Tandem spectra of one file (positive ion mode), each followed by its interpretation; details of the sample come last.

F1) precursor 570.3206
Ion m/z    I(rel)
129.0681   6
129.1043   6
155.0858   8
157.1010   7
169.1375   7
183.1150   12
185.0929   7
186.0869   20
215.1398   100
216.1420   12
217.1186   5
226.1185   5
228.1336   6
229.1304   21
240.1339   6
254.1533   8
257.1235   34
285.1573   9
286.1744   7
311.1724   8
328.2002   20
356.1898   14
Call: Likely formula C25H43N7O8 ([M+H]+, ion C25H44N7O8+). Estimated probability 0.72. Retention time: 2.9 min.
Annotated peaks: m/z 356.1898 C10H26N7O7+; m/z 328.2002 C14H26N5O4+; m/z 286.1744 C8H24N5O6+; m/z 285.1573 C12H21N4O4+; m/z 257.1235 C9H21O8+; m/z 229.1304 C9H17N4O3+; m/z 217.1186 C9H17N2O4+; m/z 215.1398 C10H19N2O3+; m/z 185.0929 C8H13N2O3+; m/z 157.1010 C12H13+; m/z 155.0858 C12H11+

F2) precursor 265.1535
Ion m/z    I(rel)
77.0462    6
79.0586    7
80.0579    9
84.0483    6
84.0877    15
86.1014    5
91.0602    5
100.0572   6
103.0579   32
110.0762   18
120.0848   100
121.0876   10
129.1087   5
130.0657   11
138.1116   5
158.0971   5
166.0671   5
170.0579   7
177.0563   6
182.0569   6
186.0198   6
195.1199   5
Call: Likely formula C14H20N2O3 ([M+H]+, ion C14H21N2O3+). Much of the strong signal is not assigned to this ion. Retention time: 2.9 min.

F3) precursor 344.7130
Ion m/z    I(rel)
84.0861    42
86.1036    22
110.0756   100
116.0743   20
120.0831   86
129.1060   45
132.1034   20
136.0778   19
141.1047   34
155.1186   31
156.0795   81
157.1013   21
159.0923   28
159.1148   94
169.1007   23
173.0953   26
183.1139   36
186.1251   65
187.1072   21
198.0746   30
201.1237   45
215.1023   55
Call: No confident match or formula. Retention time: 2.9 min.

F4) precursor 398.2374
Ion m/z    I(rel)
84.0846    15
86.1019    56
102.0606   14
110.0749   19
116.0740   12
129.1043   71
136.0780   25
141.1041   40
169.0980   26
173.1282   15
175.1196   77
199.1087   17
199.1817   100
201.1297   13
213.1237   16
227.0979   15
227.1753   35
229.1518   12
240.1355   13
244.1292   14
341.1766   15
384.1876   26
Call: Small ions: 169.0980 C8H13N2O2+. Retention time: 2.9 min.

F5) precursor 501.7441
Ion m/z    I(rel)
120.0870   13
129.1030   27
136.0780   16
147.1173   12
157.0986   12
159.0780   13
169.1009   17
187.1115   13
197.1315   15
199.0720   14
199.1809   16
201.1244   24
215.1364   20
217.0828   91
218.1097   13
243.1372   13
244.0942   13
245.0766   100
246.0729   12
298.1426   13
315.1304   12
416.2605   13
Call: Small ions: 147.1173 C11H15+, 129.1030 C6H13N2O+. Retention time: 2.9 min.

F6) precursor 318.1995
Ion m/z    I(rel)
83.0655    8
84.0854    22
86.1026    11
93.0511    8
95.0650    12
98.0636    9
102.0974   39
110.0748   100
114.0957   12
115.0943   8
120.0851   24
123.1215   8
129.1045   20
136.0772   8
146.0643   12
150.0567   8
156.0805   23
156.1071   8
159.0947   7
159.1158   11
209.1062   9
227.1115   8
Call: Ion formula probably C14H28N3O5+. A better scan would help confirm this. Much of the strong signal is not assigned to this ion. Retention time: 2.9 min.

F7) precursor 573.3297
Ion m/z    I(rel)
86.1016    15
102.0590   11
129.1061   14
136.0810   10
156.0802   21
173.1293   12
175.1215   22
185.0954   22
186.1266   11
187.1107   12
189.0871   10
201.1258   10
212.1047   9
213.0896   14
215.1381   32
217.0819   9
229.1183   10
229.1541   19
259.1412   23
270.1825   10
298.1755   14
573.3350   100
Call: Small ions: 173.1293 C8H17N2O2+. Retention time: 2.9 min.

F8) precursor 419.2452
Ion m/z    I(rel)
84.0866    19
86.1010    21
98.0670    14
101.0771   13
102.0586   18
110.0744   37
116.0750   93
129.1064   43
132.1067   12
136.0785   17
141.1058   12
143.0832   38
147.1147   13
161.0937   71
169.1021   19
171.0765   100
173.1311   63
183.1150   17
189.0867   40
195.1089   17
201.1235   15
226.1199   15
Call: Ion formula probably C18H35N4O7+. A better scan would help confirm this. Much of the strong signal is not assigned to this ion. Retention time: 3.0 min.

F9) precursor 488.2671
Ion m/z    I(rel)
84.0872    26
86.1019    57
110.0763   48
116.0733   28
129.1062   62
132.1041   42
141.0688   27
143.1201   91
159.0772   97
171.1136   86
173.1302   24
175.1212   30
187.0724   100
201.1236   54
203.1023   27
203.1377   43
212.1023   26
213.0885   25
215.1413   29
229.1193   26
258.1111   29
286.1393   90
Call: Likely formula C21H37N5O8 ([M+H]+, ion C21H38N5O8+). A better scan would help confirm this. Estimated probability 0.80. Retention time: 3.0 min.
Annotated peaks: m/z 229.1193 C10H17N2O4+; m/z 213.0885 C9H13N2O4+; m/z 201.1236 C9H17N2O3+; m/z 187.0724 C7H11N2O4+; m/z 171.1136 C8H15N2O2+; m/z 159.0772 C6H11N2O3+

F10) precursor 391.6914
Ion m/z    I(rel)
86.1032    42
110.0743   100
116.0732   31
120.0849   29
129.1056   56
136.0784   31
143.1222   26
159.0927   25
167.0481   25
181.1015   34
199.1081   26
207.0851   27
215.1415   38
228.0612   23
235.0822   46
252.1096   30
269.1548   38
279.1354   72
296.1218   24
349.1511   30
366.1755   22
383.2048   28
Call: Small ions: 159.0927 C10H11N2+. Possible markers: 159.0927 (tryptophan immonium). Retention time: 3.1 min.

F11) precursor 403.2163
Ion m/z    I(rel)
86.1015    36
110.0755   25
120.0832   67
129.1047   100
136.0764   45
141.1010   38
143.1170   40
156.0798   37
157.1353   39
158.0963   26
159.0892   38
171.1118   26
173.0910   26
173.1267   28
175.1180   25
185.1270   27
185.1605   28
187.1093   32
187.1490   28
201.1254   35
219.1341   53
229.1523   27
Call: Small ions: 158.0963 C11H12N+, 136.0764 C8H10NO+. Possible markers: 136.0764 (tyrosine immonium). Retention time: 3.1 min.

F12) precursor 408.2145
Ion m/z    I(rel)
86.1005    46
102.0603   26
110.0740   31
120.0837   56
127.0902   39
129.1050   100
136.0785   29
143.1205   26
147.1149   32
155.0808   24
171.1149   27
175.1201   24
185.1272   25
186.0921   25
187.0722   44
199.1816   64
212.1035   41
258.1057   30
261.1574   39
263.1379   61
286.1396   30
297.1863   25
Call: Unassigned. Retention time: 3.1 min.

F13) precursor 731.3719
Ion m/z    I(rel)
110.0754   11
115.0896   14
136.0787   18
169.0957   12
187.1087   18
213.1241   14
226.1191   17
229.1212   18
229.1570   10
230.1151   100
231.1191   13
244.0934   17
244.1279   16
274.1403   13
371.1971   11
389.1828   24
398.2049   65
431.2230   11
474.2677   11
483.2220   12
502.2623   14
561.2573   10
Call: No annotation. Retention time: 3.1 min.

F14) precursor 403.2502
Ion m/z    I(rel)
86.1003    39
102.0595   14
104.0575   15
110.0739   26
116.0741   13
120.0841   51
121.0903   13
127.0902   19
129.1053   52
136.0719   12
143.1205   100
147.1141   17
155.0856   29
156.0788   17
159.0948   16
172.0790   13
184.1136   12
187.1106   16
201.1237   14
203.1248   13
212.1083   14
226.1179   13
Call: Ion formula probably C18H35N4O6+. A better scan would help confirm this. Much of the strong signal is not assigned to this ion. Retention time: 3.1 min.

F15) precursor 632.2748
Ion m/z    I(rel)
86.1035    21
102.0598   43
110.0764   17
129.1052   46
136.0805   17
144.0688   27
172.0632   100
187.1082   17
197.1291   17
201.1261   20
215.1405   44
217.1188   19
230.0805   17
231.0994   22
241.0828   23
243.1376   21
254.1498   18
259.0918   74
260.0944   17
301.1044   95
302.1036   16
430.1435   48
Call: Ion formula probably C26H42N5O13+. Estimated probability 0.66. Retention time: 3.1 min.
Annotated peaks: m/z 430.1435 C12H24N5O12+; m/z 301.1044 C12H17N2O7+; m/z 254.1498 C12H20N3O3+; m/z 243.1376 C14H17N3O+•; m/z 241.0828 C10H13N2O5+; m/z 231.0994 C9H15N2O5+; m/z 217.1188 C9H17N2O4+; m/z 215.1405 C10H19N2O3+; m/z 201.1261 C12H15N3+•; m/z 197.1291 C10H17N2O2+; m/z 187.1082 C8H15N2O3+; m/z 172.0632 C8H6N5+; m/z 144.0688 C9H8N2+•
Possible structures for C26H41N5O13 [M+H]+ (probability): CC(=O)NC(CCC(=O)O)C(=O)NC(CCC(=O)O)C(=O)NC(CCC(=O)O)C(=O)NC(CC(C)C)C(=O)NC(C)C(=O)O (in silico): 0.08; CCC(C)C(NC(=O)C(CCC(=O)O)NC(=O)C(CCC(=O)O)NC(=O)C(CCC(=O)O)NC(C)=O)C(=O)NC(C)C(=O)O (in silico): 0.03; something else: 0.89

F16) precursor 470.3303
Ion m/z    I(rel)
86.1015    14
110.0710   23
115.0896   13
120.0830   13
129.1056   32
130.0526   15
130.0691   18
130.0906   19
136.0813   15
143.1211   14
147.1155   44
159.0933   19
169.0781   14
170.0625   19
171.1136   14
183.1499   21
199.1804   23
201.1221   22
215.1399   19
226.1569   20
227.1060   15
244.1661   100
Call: Ion formula probably C23H44N5O5+. Estimated probability 0.52. Retention time: 3.2 min.
Annotated peaks: m/z 244.1661 C11H22N3O3+; m/z 227.1060 C13H13N3O+•; m/z 215.1399 C10H19N2O3+; m/z 199.1804 C11H23N2O+; m/z 183.1499 C10H19N2O+; m/z 171.1136 C8H15N2O2+; m/z 130.0526 C8H6N2+•; m/z 110.0710 C5H8N3+

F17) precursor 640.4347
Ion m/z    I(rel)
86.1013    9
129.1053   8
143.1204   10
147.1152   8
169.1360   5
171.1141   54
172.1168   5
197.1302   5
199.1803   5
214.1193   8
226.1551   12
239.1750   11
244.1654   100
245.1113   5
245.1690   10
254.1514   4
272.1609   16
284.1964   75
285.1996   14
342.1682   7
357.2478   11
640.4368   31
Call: Likely formula C31H57N7O7 ([M+H]+, ion C31H58N7O7+). Estimated probability 0.87. Retention time: 3.2 min.
Annotated peaks: m/z 640.4368 C31H58N7O7+ (precursor); m/z 357.2478 C12H33N6O6+; m/z 284.1964 C12H24N6O2+•; m/z 272.1609 C12H22N3O4+; m/z 254.1514 C12H20N3O3+; m/z 239.1750 C11H21N5O+•; m/z 226.1551 C11H20N3O2+; m/z 214.1193 C9H16N3O3+; m/z 197.1302 C10H17N2O2+; m/z 171.1141 C8H15N2O2+

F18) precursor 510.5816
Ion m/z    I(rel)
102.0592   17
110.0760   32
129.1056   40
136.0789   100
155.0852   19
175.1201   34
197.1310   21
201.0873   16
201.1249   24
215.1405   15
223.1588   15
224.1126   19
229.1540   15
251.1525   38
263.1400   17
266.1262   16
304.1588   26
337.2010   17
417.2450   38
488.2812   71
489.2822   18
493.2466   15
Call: Unassigned. Retention time: 3.2 min.

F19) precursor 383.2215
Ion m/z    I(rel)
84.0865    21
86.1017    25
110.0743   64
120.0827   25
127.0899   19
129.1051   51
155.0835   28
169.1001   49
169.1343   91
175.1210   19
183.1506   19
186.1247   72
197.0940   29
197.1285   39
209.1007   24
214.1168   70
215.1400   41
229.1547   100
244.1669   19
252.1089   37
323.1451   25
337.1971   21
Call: Small ions: 169.1343 C9H17N2O+. Retention time: 3.2 min.

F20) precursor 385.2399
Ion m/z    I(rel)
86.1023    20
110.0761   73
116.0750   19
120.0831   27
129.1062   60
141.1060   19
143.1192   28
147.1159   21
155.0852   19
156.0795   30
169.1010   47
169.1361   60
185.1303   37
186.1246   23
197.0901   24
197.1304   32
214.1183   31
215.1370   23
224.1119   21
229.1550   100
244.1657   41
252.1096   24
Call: Small ions: 143.1192 C7H15N2O+. Retention time: 3.2 min.

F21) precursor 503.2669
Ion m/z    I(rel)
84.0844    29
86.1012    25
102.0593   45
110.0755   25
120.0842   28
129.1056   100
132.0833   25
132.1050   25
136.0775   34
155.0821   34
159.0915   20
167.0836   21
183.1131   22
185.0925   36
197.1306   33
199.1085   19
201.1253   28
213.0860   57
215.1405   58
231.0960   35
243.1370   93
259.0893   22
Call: Small ions: 155.0821 C7H11N2O2+. Retention time: 3.2 min.

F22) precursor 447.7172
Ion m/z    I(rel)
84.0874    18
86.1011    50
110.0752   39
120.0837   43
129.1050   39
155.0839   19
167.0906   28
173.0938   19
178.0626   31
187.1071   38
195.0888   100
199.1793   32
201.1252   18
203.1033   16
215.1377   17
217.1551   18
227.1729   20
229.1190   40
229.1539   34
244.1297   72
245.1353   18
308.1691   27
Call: Not annotated. Retention time: 3.3 min.

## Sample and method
Source: Mus musculus
Mass spectrometer: maXis 4G
Study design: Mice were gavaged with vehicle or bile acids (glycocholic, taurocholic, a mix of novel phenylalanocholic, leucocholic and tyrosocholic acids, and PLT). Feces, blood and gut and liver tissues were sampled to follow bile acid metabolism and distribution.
Treatment: taurocholic acid gavage
Extract: methanol-water (7:3)
Material: duodenum
Data set: Bile acids gavage experiment
Tags: bile acids, mice
MassIVE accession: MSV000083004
